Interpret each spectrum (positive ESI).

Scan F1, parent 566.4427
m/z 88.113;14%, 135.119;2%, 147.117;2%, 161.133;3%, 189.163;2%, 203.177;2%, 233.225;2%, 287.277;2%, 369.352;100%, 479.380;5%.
[M+NH4]+ of C33H56O6; a weak lead is cholesteryl galactoside, CC(C)CCCC(C)C1CCC2C3CC=C4CC(OC5OC(CO)C(O)C(O)C5O)CCC4(C)C3CCC12C or something close to it. Class: Steroids and steroid derivatives. RT = 4.2 min.
Chance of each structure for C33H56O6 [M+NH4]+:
- 65% cholesteryl galactoside, CC(C)CCCC(C)C1CCC2C3CC=C4CC(OC5OC(CO)C(O)C(O)C5O)CCC4(C)C3CCC12C
- 35% something else
Peaks:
- m/z 369.352 C27H45+

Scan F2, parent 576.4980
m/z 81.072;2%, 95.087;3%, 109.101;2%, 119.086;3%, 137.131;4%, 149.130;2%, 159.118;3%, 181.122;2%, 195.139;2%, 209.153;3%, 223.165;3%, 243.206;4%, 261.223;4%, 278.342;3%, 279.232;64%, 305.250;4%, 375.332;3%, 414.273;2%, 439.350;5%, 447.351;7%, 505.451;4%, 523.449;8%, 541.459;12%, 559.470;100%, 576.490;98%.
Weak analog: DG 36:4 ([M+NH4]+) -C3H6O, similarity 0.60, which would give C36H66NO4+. Candidate ion formulas, none certain: C36H66NO4+ (67% of fragment height). Top candidate: [M+NH4]+ of C36H62O4. If C36H66NO4+: peaks explained: 559.470 C36H63O4+, 541.459 C36H61O3+, 523.449 C36H59O2+, 279.232 C18H31O2+. RT = 4.2 min

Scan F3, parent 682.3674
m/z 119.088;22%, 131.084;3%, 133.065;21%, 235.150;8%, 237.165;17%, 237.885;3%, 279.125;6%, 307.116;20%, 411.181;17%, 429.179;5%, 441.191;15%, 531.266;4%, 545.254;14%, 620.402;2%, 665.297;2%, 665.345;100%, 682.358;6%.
Mass differences fit NH3 to 665.345. RT = 4.3 min

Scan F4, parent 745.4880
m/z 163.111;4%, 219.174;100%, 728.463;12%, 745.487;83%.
[M+NH4]+ of C44H61N3O6; best candidate, uncertain: CC(C)(C)c1cc(Cn2c(=O)n(Cc3cc(C(C)(C)C)c(O)c(C(C)(C)C)c3)c(=O)n(Cc3cc(C(C)(C)C)c(O)c(C(C)(C)C)c3)c2=O)ccc1O. Class: Benzene and substituted derivatives. RT = 4.3 min.
Chance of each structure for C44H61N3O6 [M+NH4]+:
- 67% CC(C)(C)c1cc(Cn2c(=O)n(Cc3cc(C(C)(C)C)c(O)c(C(C)(C)C)c3)c(=O)n(Cc3cc(C(C)(C)C)c(O)c(C(C)(C)C)c3)c2=O)ccc1O
- 33% something else
Peaks:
- m/z 163.111 C11H15O+
- m/z 219.174 C15H23O+
- m/z 728.463 C44H62N3O6+ loss of NH3
- m/z 745.487 C44H65N4O6+ (precursor)

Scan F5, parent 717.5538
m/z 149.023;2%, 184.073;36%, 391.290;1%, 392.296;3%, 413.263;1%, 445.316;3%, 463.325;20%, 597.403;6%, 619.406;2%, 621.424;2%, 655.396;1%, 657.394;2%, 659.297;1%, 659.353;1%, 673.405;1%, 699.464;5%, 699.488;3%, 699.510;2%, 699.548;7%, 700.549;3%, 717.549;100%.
Likely formula C39H77N2O7P ([M+H]+, ion C39H78N2O7P+). A better scan would help confirm this. RT = 4.3 min.
Peaks:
- m/z 149.023 C8H5O3+
- m/z 184.073 C5H15NO4P+
- m/z 392.296 C27H38NO+
- m/z 699.548 C39H76N2O6P+ loss of H2O
- m/z 717.549 C39H78N2O7P+ (precursor)

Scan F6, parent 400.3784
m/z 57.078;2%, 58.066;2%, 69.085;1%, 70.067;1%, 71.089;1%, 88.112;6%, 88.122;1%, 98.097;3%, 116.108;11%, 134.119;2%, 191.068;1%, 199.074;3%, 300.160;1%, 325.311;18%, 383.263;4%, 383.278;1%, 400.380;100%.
Likely formula C24H49NO3 ([M+H]+, ion C24H50NO3+). Class: Fatty Acyls. A better scan would help confirm this. RT = 4.4 min.
Peaks:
- m/z 58.066 C3H8N+
- m/z 88.112 C5H14N+
- m/z 98.097 C6H12N+
- m/z 325.311 C21H41O2+ loss of C3H9NO
- m/z 400.380 C24H50NO3+ (precursor)

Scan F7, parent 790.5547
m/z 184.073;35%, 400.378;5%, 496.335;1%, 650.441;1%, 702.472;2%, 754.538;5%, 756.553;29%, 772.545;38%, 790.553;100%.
Best ion formula, uncertain: C42H81NO10P+. RT = 4.4 min.
Peaks:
- m/z 184.073 C5H15NO4P+
- m/z 400.378 C24H50NO3+
- m/z 702.472 C37H69NO9P+ loss of C5H12O
- m/z 754.538 C42H77NO8P+ loss of 2 H2O
- m/z 772.545 C42H79NO9P+ loss of H2O
- m/z 790.553 C42H81NO10P+ (precursor)

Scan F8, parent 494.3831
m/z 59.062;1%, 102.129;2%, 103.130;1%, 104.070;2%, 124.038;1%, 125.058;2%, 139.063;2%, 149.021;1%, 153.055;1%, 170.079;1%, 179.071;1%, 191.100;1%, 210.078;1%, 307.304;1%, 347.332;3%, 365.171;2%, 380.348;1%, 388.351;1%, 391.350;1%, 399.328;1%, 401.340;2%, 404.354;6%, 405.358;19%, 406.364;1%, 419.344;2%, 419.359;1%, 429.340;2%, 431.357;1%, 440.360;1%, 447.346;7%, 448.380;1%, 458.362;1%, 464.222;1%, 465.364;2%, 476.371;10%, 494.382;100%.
Fragments with one fitting formula: 104.070 C4H10NO2+, 102.129 C6H16N+. RT = 4.5 min

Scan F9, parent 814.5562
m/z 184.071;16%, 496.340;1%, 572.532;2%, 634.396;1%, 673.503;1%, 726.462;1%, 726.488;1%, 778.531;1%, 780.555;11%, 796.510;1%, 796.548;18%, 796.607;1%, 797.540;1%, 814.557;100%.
Best ion formula, uncertain: C44H81NO10P+. RT = 4.6 min

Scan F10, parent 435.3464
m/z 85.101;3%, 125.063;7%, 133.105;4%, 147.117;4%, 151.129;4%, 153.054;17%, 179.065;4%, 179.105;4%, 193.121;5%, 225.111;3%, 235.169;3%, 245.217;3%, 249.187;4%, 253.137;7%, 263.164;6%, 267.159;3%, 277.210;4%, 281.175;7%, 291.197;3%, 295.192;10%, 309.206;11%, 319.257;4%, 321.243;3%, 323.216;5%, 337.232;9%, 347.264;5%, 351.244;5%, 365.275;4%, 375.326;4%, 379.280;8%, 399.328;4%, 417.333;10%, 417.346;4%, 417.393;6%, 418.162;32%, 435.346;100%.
Best ion formula, uncertain: C27H47O4+. RT = 4.6 min

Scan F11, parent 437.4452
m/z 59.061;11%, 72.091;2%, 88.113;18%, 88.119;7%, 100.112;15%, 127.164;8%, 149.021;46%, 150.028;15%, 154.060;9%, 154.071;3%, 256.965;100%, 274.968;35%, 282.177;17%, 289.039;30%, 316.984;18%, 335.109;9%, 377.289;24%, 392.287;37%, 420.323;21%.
Best ion formula, uncertain: C28H57N2O+. A better scan would help confirm this. Some main peaks are unassigned, so the spectrum may be mixed. RT = 4.6 min

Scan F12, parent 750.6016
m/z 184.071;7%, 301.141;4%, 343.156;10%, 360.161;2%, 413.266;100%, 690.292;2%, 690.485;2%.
Candidate ion formulas, none certain: C48H80NO5+ (66% of fragment height). RT = 4.6 min

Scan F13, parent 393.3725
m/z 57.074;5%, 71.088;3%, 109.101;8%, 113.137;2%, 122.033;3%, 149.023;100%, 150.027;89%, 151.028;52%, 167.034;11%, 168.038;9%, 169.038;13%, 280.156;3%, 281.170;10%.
Best ion formula, uncertain: C26H49O2+. Another ion of the same compound would help confirm this. Some main peaks are unassigned, so the spectrum may be mixed. RT = 4.6 min

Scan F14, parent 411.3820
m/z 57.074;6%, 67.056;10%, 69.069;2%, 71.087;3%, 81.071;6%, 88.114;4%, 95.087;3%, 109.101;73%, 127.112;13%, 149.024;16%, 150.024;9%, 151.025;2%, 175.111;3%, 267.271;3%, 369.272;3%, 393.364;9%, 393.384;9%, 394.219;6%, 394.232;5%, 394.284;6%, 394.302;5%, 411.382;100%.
Best ion formula, uncertain: C26H51O3+. A better scan would help confirm this. RT = 4.6 min.
Peaks:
- m/z 81.071 C6H9+
- m/z 109.101 C8H13+
- m/z 127.112 C8H15O+
- m/z 411.382 C26H51O3+ (precursor)

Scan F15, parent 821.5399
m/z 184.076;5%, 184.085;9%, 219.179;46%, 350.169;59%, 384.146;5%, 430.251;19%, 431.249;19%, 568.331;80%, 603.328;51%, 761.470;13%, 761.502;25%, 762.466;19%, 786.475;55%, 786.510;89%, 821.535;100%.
Mass differences fit H2O + NH3 to 786.510, C3H9N to 762.466. RT = 4.7 min

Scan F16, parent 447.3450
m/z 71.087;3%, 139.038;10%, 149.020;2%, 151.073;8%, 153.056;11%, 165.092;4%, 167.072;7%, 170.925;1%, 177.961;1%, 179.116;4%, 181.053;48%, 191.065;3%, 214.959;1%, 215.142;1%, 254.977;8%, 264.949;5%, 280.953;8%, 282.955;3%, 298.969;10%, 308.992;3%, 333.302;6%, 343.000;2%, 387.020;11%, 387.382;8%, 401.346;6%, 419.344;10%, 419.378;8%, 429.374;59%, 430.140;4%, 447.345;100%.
Best ion formula, uncertain: C28H47O4+. RT = 4.7 min

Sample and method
Organism or sample type: Homo sapiens
Run details: clinical group: metabolic syndrome; material: plasma; time: visit 4
Data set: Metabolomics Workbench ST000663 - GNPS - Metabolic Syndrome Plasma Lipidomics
